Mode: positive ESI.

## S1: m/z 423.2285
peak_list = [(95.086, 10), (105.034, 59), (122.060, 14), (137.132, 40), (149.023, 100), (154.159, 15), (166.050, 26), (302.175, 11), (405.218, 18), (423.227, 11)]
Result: Likely formula C25H30N2O4 ([M+H]+, ion C25H31N2O4+). Likely class: Benzene and substituted derivatives. Elutes at 5.2 min.
Peak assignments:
- 423.227 C25H31N2O4+ precursor
- 405.218 C25H29N2O3+ (loss of H2O)
- 302.175 C18H24NO3+
- 166.050 C8H8NO3+
- 154.159 C10H20N+
- 149.023 C8H5O3+
- 137.132 C10H17+
- 122.060 C7H8NO+
- 105.034 C7H5O+

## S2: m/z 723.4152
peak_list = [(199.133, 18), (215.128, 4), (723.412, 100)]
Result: Best ion formula, uncertain: C35H63O15+. A better scan would help confirm this. Elutes at 4.9 min.
Peak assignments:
- 723.412 C35H63O15+ precursor
- 215.128 C11H19O4+
- 199.133 C11H19O3+

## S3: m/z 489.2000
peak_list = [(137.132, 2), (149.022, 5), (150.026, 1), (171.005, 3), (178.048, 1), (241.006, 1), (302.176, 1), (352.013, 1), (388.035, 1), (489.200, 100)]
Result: Likely formula C26H30N2O6 ([M+Na]+, ion C26H30N2NaO6+). This ion alone may not settle the call. Elutes at 4.8 min.
Peak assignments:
- 489.200 C26H30N2NaO6+ precursor
- 302.176 C21H22N2+•
- 178.048 C7H9NNaO3+
- 149.022 C8H5O3+
- 137.132 C10H17+

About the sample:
Source given for the study: Marine Sediment
Instrument: impact
This injection: method: C18 RP-UHPLC, positive mode, Bruker maXis Impact; material: marine reef sediment; extract: 50% methanol
Dataset: SEED Sediment Samples Dec 2018
